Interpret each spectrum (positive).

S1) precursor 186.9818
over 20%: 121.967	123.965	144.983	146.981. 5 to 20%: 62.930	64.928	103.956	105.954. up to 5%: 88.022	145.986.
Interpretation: Likely inorganic or metal-containing ion. Retention time: 6.1 min.

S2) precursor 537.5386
over 20%: 281.296 [C18H37N2+]	282.280 [C18H36NO+]	283.283	299.306 [C18H39N2O+]. 5 to 20%: 57.070 [C4H9+]	71.086 [C5H11+]	85.101 [C6H13+]	300.310. up to 5%: 59.050 [C3H7O+]	310.311 [C20H40NO+].
Interpretation: Tentatively N-[2-(hexadecanoylamino)ethyl]hexadecanamide, CCCCCCCCCCCCCCCC(=O)NCCNC(=O)CCCCCCCCCCCCCCC or a related isomer (C34H68N2O2, [M+H]+). Retention time: 5.9 min.
Structure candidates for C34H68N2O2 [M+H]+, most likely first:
- N-[2-(hexadecanoylamino)ethyl]hexadecanamide, CCCCCCCCCCCCCCCC(=O)NCCNC(=O)CCCCCCCCCCCCCCC (0.69)
- something else (0.31)

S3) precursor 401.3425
over 20%: 127.112 [C8H15O+]	384.330. 5 to 20%: 57.034 [C3H5O+]	109.102 [C8H13+]	128.116	385.332	401.342 [precursor]. up to 5%: 81.070	95.086	147.066.
Interpretation: Likely formula C27H44O2 ([M+H]+, ion C27H45O2+). Likely class: Steroids and steroid derivatives. Retention time: 6.0 min.
Structure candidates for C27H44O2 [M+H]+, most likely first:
- CC(C)C(=O)CCC(C)C1C(O)CC2C3CC=C4CCCCC4(C)C3CCC21C (0.10)
- CC(CC=CC(C)(C)O)C1CCC2C3CC=C4CC(O)CCC4(C)C3CCC12C (0.05)
- CC(C)C(=O)CCC(C)C1CCC2C3CCC4CC(=O)CCC4(C)C3CCC12C (0.04)
- CC(C)C(=O)CCC(C)C1CCC2C3=CCC4CC(O)CCC4(C)C3CCC21C (0.04)
- something else (0.77)

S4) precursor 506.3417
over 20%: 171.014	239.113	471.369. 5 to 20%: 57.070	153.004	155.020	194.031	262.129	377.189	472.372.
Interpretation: Fragments with one fitting formula: 57.070 C4H9+. No formula scored well. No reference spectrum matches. Retention time: 6.0 min.

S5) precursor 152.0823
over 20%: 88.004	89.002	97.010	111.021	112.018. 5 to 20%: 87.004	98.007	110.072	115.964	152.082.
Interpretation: Best ion formula, uncertain: C7H10N3O+. A better scan would help confirm this. Some main peaks are unassigned, so the spectrum may be mixed. Retention time: 6.1 min.

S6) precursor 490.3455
over 20%: 57.070 [C4H9+]	171.014	235.052 [C12H12O3P+]	291.115 [C16H20O3P+]	347.177 [C20H28O3P+]	361.193 [C21H30O3P+]	377.188	378.192	403.240 [C24H36O3P+ loss of C5H13N]	417.256 [C25H38O3P+ loss of C4H11N].
Interpretation: Best ion formula, uncertain: C29H49NO3P+. A better scan would help confirm this. Retention time: 6.0 min.
Structure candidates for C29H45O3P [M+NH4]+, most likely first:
- bis(2,4-ditert-butylphenyl) methyl phosphite, COP(Oc1ccc(C(C)(C)C)cc1C(C)(C)C)Oc1ccc(C(C)(C)C)cc1C(C)(C)C (0.29)
- CC(C)(C)c1ccc(OP(C)(=O)Oc2ccc(C(C)(C)C)cc2C(C)(C)C)c(C(C)(C)C)c1 (0.08)
- something else (0.63)

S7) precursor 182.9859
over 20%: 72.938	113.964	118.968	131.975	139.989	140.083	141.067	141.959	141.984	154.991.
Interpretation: Likely inorganic or metal-containing ion. Retention time: 6.1 min.

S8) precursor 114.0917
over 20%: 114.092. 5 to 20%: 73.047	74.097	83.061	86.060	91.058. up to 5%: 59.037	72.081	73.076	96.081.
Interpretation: Likely formula C6H11NO ([M+H]+, ion C6H12NO+). Retention time: 6.2 min.

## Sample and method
Instrument: Q-Exactive
This injection: run type: blank
Study: assorted dataset
Tags: hypoxia atherosclerosis sleep apnea
